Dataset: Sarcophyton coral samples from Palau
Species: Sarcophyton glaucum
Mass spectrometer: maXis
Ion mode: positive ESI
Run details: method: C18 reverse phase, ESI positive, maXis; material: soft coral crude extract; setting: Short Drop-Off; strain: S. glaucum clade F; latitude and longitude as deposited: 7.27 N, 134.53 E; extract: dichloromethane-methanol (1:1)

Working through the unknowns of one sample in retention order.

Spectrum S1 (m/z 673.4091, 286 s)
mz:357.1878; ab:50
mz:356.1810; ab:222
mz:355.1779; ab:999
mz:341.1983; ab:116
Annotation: Ion formula probably C40H58NaO7+. This ion alone may not settle the call.

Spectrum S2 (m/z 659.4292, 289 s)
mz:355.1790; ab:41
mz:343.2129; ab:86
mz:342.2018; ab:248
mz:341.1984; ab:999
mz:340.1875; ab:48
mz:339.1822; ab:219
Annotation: Ion formula probably C40H60NaO6+. This ion alone may not settle the call.

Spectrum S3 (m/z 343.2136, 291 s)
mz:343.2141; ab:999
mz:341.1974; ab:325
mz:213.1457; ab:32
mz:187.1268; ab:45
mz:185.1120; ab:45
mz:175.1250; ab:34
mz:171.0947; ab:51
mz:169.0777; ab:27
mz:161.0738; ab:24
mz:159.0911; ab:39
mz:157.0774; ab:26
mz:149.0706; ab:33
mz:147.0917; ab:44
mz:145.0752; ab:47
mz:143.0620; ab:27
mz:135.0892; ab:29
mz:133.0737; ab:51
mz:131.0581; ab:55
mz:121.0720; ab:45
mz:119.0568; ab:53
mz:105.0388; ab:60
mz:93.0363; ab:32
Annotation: Ranked ion formulas (unconfirmed): C19H27N4O2+ (37% of fragment height). Fragments with one fitting formula: 159.0911 C10H11N2+.

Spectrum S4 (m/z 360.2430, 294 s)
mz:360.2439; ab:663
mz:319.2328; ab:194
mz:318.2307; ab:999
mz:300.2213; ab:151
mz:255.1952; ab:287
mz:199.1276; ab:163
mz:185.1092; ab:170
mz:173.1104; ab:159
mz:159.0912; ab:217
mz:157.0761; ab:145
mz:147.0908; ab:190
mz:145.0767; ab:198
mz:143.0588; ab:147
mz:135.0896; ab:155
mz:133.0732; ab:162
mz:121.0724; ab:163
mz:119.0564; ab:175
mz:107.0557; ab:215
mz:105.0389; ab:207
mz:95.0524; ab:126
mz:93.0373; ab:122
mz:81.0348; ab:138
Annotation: Losses from the precursor: C2H2O to 318.2307, C2H4O2 to 300.2213. Fragments with one fitting formula: 159.0912 C10H11N2+, 157.0761 C10H9N2+.

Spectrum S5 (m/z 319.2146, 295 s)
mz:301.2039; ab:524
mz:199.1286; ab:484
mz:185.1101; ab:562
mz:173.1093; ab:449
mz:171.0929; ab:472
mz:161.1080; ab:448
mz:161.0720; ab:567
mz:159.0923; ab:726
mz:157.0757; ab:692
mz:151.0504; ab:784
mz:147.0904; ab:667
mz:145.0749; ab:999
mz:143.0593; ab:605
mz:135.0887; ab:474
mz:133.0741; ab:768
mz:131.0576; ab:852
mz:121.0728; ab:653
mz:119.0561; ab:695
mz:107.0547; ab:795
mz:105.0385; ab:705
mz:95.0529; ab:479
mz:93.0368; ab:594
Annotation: Losses from the precursor: H2O to 301.2039. Fragments with one fitting formula: 157.0757 C10H9N2+.

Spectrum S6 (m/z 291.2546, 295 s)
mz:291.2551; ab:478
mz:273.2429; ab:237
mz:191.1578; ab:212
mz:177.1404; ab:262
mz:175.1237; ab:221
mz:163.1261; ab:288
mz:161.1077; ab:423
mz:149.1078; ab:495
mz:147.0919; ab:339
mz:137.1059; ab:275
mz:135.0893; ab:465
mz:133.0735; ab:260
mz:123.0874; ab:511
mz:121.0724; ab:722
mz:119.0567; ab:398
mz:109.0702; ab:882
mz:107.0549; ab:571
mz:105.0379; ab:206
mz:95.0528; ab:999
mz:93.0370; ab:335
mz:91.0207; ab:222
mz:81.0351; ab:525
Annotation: Losses from the precursor: H2O to 273.2429. Fragments with one fitting formula: 161.1077 C10H13N2+, 149.1078 C9H13N2+.

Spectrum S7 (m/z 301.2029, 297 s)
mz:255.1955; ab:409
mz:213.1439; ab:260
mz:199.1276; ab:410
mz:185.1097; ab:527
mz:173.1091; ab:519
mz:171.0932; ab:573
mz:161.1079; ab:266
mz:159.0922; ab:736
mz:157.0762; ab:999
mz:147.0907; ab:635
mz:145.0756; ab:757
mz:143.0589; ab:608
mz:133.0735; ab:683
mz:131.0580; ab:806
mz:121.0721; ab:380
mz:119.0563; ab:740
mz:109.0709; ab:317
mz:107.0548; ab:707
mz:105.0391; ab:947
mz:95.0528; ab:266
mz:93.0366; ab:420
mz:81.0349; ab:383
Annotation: Fragments with one fitting formula: 161.1079 C10H13N2+, 159.0922 C10H11N2+, 157.0762 C10H9N2+, 145.0756 C9H9N2+.

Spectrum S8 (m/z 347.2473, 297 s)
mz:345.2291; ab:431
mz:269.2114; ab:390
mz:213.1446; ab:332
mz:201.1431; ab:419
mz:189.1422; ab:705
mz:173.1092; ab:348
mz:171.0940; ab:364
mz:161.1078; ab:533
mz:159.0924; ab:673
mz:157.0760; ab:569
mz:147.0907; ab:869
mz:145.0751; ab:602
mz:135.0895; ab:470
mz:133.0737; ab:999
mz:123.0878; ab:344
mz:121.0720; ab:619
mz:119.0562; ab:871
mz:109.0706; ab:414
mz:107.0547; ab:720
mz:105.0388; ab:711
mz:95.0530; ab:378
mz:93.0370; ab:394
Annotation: Fragments with one fitting formula: 161.1078 C10H13N2+, 157.0760 C10H9N2+.

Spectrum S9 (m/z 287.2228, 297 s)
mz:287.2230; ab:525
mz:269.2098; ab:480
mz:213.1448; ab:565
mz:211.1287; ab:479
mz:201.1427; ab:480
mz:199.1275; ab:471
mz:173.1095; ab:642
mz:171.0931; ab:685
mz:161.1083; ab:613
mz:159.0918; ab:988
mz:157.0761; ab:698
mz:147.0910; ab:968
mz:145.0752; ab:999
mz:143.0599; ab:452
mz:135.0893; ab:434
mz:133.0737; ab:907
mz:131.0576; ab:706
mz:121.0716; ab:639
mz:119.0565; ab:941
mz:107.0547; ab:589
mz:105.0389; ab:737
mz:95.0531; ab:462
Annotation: Fragments with one fitting formula: 159.0918 C10H11N2+, 157.0761 C10H9N2+, 143.0599 C9H7N2+.

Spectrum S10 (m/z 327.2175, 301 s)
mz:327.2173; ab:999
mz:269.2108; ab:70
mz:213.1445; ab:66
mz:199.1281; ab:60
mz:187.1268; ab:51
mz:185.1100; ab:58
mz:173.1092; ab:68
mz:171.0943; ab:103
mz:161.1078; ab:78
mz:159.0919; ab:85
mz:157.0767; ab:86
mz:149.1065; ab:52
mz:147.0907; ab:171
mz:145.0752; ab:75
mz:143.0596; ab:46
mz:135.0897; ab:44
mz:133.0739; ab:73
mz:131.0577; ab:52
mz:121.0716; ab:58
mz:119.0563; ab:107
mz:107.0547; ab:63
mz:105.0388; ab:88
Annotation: Fragments with one fitting formula: 161.1078 C10H13N2+, 159.0919 C10H11N2+.

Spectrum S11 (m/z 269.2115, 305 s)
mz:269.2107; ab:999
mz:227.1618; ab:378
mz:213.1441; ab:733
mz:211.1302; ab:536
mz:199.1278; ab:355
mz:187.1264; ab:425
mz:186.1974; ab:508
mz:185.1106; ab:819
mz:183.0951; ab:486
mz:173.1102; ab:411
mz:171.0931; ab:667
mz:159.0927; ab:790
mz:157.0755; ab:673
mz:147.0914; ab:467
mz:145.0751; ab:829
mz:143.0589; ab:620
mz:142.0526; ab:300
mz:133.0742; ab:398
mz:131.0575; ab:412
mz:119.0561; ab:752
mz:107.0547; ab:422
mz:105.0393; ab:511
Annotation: No confident match or formula.

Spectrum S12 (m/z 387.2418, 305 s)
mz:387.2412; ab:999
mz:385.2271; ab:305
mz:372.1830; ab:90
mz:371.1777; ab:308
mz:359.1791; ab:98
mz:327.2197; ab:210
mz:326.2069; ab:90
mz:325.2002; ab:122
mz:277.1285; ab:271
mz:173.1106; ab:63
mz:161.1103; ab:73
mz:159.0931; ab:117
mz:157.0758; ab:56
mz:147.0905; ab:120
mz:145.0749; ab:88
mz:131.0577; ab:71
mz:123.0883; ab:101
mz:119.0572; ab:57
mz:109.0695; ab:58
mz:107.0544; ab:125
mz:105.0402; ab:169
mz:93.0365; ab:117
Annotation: Losses from the precursor: C2H4O2 to 327.2197. Fragments with one fitting formula: 157.0758 C10H9N2+.

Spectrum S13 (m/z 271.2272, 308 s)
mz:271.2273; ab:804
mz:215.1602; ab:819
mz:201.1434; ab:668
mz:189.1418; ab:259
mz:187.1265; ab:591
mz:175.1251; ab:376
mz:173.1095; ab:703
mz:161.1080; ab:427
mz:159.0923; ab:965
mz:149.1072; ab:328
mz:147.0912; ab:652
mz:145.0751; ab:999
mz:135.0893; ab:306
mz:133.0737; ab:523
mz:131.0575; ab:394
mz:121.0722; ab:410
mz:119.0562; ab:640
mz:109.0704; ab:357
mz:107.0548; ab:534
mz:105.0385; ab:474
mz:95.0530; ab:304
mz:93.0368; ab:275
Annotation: Unknown.

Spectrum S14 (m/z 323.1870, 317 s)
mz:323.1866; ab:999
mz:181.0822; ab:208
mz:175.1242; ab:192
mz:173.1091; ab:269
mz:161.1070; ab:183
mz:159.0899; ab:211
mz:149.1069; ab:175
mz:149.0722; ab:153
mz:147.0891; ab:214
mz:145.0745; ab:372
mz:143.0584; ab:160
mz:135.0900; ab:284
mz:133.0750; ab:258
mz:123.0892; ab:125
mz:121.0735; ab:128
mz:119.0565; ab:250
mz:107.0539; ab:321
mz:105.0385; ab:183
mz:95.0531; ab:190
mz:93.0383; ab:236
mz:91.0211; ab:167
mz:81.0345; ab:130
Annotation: Fragments with one fitting formula: 161.1070 C10H13N2+, 149.1069 C9H13N2+.

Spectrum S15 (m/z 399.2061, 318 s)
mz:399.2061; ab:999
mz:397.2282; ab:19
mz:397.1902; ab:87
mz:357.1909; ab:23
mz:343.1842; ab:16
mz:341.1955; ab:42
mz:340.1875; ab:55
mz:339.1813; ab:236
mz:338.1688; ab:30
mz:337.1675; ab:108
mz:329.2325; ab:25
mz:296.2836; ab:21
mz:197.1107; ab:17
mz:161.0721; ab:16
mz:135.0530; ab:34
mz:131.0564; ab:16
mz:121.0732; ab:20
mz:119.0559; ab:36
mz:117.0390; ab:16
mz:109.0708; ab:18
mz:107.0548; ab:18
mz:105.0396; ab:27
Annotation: Not annotated.

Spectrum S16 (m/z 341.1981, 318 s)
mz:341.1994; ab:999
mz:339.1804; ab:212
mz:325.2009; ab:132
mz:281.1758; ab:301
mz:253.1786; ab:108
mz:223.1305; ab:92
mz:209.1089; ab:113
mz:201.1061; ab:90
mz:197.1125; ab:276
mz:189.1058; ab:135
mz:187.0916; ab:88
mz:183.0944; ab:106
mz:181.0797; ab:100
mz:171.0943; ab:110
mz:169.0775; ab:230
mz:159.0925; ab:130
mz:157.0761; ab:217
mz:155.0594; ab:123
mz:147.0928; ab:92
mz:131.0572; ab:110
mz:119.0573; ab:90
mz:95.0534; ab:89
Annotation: Losses from the precursor: C2H4O2 to 281.1758. Fragments with one fitting formula: 157.0761 C10H9N2+.

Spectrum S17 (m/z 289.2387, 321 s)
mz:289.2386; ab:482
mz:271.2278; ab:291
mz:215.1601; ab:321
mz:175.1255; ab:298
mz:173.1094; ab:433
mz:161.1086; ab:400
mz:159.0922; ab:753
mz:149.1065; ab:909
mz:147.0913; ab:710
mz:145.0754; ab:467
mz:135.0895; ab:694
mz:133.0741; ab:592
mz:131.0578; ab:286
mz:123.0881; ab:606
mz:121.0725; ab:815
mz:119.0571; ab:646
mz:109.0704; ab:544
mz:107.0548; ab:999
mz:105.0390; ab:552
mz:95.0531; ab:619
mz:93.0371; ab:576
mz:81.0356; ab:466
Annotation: Losses from the precursor: H2O to 271.2278. Fragments with one fitting formula: 159.0922 C10H11N2+.

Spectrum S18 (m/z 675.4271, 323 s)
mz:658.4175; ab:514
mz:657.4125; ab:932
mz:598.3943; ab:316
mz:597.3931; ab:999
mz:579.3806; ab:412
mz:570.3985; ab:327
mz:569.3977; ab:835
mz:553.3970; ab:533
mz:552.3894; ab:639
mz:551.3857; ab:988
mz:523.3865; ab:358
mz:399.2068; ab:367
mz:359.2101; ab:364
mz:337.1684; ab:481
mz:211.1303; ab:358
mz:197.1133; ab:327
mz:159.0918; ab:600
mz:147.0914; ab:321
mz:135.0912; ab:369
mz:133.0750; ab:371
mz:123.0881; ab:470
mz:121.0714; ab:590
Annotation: Fragments with one fitting formula: 159.0918 C10H11N2+, 135.0912 C8H11N2+.

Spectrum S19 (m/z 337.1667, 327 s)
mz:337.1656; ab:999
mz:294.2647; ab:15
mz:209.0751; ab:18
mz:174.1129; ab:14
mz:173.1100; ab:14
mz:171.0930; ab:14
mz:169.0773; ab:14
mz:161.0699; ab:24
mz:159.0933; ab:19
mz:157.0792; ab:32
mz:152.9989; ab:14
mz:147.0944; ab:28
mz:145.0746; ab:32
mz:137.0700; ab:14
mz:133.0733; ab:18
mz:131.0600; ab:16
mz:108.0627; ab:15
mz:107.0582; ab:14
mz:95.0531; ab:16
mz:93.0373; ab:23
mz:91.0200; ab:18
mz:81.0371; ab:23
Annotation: Ion formula probably C19H21N4O2+. This scan alone may not settle the call.

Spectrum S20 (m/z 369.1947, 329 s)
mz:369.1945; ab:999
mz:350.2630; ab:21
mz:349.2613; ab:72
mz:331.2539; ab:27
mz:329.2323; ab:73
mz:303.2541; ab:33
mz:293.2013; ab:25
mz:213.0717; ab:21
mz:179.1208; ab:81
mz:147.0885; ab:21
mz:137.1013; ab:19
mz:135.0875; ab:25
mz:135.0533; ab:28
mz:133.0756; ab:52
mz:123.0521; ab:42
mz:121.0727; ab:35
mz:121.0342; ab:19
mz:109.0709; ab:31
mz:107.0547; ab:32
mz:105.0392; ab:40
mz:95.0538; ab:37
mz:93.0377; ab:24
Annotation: Fragments with one fitting formula: 133.0756 C8H9N2+.

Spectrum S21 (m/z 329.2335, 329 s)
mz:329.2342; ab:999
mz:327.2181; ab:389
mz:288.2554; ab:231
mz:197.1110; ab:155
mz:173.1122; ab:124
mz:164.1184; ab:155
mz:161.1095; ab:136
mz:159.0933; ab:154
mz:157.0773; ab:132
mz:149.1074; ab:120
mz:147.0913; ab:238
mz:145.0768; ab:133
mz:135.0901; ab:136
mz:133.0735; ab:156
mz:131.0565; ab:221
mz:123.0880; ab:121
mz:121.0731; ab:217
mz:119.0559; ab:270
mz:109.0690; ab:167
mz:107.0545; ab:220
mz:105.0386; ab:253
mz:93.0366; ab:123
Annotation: Fragments with one fitting formula: 164.1184 C9H14N3+, 149.1074 C9H13N2+.

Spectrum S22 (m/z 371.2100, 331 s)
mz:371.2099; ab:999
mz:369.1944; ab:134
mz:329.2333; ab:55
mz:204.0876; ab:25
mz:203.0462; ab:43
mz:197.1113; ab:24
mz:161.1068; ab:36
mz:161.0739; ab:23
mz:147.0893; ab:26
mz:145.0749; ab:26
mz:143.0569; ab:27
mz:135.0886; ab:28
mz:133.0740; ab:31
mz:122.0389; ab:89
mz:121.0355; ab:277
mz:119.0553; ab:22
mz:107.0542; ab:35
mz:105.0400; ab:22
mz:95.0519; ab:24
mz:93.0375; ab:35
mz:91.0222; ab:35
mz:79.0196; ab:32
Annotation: Fragments with one fitting formula: 161.1068 C10H13N2+.
